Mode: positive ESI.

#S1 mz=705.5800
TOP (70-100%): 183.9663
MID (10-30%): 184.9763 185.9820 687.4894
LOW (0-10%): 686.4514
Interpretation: Best ion formula, uncertain: C40H82O7P+. This scan alone may not settle the call. Much of the strong signal is not assigned to this ion. Elutes at 18.3 min.

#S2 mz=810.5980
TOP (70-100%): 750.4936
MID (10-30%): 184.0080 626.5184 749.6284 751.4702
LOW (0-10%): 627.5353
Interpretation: Best ion formula, uncertain: C46H85NO8P+. This scan alone may not settle the call. Much of the strong signal is not assigned to this ion. Elutes at 20.9 min.

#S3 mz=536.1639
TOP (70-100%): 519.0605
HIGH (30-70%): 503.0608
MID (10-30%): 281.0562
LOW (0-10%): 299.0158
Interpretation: Likely siloxane background ion. This scan alone may not settle the call. Elutes at 18.4 min.

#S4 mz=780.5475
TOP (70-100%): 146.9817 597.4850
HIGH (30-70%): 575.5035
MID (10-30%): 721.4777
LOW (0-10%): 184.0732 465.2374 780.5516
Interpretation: Likely formula C42H80NO8P ([M+Na]+, ion C42H80NNaO8P+). Class: Glycerophospholipids. Elutes at 19.0 min.
Peak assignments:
  146.9817 C2H5NaO4P+
  465.2374 C23H39NaO6P+
  575.5035 C37H67O4+
  721.4777 C39H71NaO8P+
  780.5516 C42H80NNaO8P+ precursor

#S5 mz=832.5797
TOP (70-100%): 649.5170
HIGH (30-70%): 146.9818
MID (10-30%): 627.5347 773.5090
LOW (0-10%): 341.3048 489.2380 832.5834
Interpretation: A weak lead: PC 38:4, C46H84NO8P, [M+Na]+. Elutes at 20.7 min.
Peak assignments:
  146.9818 C2H5NaO4P+
  341.3048 C21H41O3+
  489.2380 C25H39NaO6P+
  627.5347 C41H71O4+
  773.5090 C43H75NaO8P+
  832.5834 C46H84NNaO8P+ precursor

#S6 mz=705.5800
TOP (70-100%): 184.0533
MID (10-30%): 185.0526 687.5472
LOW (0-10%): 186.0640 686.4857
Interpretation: Best ion formula, uncertain: C40H82O7P+. This scan alone may not settle the call. Elutes at 18.2 min.

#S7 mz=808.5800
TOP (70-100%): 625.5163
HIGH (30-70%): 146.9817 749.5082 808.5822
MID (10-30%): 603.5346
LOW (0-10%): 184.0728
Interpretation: Best ion formula, uncertain: C44H84NNaO8P+. Class: Glycerophospholipids. Elutes at 20.9 min.
Peak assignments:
  146.9817 C2H5NaO4P+
  603.5346 C39H71O4+
  749.5082 C41H75NaO8P+
  808.5822 C44H84NNaO8P+ precursor

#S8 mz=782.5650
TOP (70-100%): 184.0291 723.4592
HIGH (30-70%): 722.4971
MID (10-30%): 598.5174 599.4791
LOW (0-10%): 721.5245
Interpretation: Best ion formula, uncertain: C44H81NO8P+. Much of the strong signal is not assigned to this ion. Elutes at 18.9 min.

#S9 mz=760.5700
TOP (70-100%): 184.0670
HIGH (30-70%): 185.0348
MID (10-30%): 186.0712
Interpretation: Best ion formula, uncertain: C45H78NO8+. This scan alone may not settle the call. Much of the strong signal is not assigned to this ion. Elutes at 19.2 min.

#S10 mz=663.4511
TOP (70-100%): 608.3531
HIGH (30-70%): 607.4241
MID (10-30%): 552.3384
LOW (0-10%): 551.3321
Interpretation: Ion formula C42H64O4P+; adduct and structure open. This scan alone may not settle the call. Much of the strong signal is not assigned to this ion. Elutes at 21.0 min.

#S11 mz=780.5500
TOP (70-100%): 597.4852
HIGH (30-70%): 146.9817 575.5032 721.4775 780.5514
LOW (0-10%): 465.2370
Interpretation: Likely formula C42H80NO8P ([M+Na]+, ion C42H80NNaO8P+). Class: Glycerophospholipids. Elutes at 18.9 min.
Peak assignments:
  146.9817 C2H5NaO4P+
  575.5032 C37H67O4+
  721.4775 C39H71NaO8P+
  780.5514 C42H80NNaO8P+ precursor

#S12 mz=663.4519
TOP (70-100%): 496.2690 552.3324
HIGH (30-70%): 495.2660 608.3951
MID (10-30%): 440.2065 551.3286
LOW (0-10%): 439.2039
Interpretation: [M+H]+ of C42H63O4P, probably Tris(2,4-di-tert-butylphenyl)phosphate, CC(C)(C)c1ccc(OP(=O)(Oc2ccc(C(C)(C)C)cc2C(C)(C)C)Oc2ccc(C(C)(C)C)cc2C(C)(C)C)c(C(C)(C)C)c1. Elutes at 21.1 min.

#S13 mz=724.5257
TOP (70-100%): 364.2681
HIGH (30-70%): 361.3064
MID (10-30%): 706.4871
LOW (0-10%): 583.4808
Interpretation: Best ion formula, uncertain: C41H75NO7P+. This scan alone may not settle the call. Elutes at 20.1 min.

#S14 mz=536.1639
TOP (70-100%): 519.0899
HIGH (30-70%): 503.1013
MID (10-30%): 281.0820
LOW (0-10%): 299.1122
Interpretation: Likely siloxane background ion. This scan alone may not settle the call. Elutes at 18.5 min.

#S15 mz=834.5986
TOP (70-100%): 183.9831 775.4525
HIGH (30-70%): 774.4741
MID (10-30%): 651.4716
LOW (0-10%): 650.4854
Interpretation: Best ion formula, uncertain: C48H85NO8P+. This scan alone may not settle the call. Much of the strong signal is not assigned to this ion. Elutes at 20.0 min.

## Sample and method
Acquired on: LTQ Velos ETD
Study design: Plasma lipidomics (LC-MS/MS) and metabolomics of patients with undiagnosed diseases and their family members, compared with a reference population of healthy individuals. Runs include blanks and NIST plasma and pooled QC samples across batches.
Method: LC-MS/MS lipidomics, positive mode
Run type: pooled QC
Data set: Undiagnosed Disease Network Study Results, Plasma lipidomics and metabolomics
